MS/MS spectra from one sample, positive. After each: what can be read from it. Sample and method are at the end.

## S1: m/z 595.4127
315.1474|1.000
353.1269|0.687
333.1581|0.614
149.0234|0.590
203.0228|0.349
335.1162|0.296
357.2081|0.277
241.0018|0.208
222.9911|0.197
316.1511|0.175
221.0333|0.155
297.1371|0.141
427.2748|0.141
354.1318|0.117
No confident formula. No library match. Observed at 41.0 min.

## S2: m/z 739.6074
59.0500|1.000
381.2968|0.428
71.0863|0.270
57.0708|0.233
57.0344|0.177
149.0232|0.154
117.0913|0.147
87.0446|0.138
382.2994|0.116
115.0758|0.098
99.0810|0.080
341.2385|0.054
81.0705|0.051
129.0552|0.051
Small ions: 129.0552 C6H9O3+, 117.0913 C6H13O2+, 115.0758 C6H11O2+, 99.0810 C6H11O+, 87.0446 C4H7O2+, 81.0705 C6H9+, 71.0863 C5H11+, 59.0500 C3H7O+. No confident formula. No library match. Observed at 41.0 min.

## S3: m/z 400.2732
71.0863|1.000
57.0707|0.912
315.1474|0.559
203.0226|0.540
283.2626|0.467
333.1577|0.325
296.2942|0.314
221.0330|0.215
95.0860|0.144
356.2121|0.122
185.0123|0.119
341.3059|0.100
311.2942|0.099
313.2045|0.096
Small ions: 95.0860 C7H11+, 71.0863 C5H11+, 57.0707 C4H9+. No confident formula. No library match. Observed at 40.9 min.

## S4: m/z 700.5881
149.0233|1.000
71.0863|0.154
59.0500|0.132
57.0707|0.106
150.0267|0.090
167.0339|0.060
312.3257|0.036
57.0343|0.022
Small ions: 71.0863 C5H11+, 59.0500 C3H7O+, 57.0707 C4H9+. No confident formula. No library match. Observed at 41.0 min.

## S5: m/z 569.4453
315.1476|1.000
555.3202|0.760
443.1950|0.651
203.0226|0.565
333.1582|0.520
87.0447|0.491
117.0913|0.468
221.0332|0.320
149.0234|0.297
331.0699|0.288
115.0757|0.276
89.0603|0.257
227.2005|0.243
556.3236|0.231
Small ions: 117.0913 C6H13O2+, 115.0757 C6H11O2+, 89.0603 C4H9O2+, 87.0447 C4H7O2+. Possible markers: 89.0603 (polyethylene glycol unit). No confident formula. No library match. Observed at 41.0 min.

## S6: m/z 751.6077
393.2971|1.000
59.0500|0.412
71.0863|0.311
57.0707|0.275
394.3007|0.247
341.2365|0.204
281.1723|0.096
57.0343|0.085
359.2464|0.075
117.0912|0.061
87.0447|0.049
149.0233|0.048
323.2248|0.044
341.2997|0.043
Small ions: 117.0912 C6H13O2+, 71.0863 C5H11+, 59.0500 C3H7O+, 57.0707 C4H9+, 57.0343 C3H5O+. No confident formula. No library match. Observed at 41.0 min.

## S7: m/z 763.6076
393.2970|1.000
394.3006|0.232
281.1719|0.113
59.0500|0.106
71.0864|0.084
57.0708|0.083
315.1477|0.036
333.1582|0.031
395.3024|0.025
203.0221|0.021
Small ions: 71.0864 C5H11+, 59.0500 C3H7O+. No confident formula. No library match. Observed at 41.0 min.

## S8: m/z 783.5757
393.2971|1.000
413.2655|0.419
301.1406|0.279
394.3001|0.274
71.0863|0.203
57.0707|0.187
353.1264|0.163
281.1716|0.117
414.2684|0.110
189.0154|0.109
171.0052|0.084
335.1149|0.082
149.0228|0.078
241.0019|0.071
Small ions: 71.0863 C5H11+, 57.0707 C4H9+. No confident formula. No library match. Observed at 40.9 min.

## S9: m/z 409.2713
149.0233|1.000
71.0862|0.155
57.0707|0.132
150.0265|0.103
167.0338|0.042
Small ions: 71.0862 C5H11+, 57.0707 C4H9+. No confident formula. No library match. Observed at 41.0 min.

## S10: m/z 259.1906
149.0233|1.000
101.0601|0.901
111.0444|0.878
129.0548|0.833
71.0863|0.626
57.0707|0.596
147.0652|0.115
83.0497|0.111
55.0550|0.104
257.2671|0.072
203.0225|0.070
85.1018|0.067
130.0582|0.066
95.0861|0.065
Small ions: 129.0548 C6H9O3+, 101.0601 C5H9O2+, 95.0861 C7H11+, 85.1018 C6H13+, 83.0497 C5H7O+, 71.0863 C5H11+, 57.0707 C4H9+, 55.0550 C4H7+. No confident formula. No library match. Observed at 41.0 min.

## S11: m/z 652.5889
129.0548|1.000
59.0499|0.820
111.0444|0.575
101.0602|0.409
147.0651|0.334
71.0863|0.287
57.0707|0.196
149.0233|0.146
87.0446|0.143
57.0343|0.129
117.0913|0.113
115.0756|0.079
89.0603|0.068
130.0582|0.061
Small ions: 129.0548 C6H9O3+, 117.0913 C6H13O2+, 115.0756 C6H11O2+, 111.0444 C6H7O2+, 101.0602 C5H9O2+, 89.0603 C4H9O2+, 87.0446 C4H7O2+, 71.0863 C5H11+, 59.0499 C3H7O+, 57.0707 C4H9+, 57.0343 C3H5O+. No confident formula. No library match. Observed at 40.9 min.

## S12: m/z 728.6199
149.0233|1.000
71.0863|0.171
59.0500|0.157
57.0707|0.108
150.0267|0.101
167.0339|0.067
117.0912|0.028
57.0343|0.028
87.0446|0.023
Small ions: 71.0863 C5H11+, 59.0500 C3H7O+. No confident formula. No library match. Observed at 41.0 min.

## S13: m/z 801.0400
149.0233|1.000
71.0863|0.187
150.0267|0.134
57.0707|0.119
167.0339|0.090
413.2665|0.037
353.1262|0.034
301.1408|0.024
Small ions: 71.0863 C5H11+, 57.0707 C4H9+. No confident formula. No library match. Observed at 40.9 min.

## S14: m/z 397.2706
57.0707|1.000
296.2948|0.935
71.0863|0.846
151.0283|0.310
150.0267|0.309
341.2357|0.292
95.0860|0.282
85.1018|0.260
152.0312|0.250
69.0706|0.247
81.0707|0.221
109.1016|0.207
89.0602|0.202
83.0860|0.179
Small ions: 109.1016 C8H13+, 95.0860 C7H11+, 89.0602 C4H9O2+, 85.1018 C6H13+, 83.0860 C6H11+, 81.0707 C6H9+, 71.0863 C5H11+, 69.0706 C5H9+, 57.0707 C4H9+. Possible markers: 89.0602 (polyethylene glycol unit). No confident formula. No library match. Observed at 40.9 min.

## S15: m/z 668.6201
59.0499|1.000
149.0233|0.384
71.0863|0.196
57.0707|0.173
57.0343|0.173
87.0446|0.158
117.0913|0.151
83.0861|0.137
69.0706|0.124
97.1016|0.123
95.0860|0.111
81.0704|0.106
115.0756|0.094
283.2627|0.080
Small ions: 117.0913 C6H13O2+, 115.0756 C6H11O2+, 97.1016 C7H13+, 95.0860 C7H11+, 87.0446 C4H7O2+, 83.0861 C6H11+, 81.0704 C6H9+, 71.0863 C5H11+, 69.0706 C5H9+, 59.0499 C3H7O+, 57.0707 C4H9+, 57.0343 C3H5O+. No confident formula. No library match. Observed at 40.9 min.

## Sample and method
Organism or sample type: Theonella swinhoei
Acquired on: Q Exactive
Study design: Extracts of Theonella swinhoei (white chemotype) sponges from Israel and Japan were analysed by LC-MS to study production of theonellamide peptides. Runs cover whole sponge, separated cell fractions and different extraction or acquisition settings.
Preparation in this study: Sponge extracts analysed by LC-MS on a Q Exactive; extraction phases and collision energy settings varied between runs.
Title: Theonella swinhoei (white chemotype)
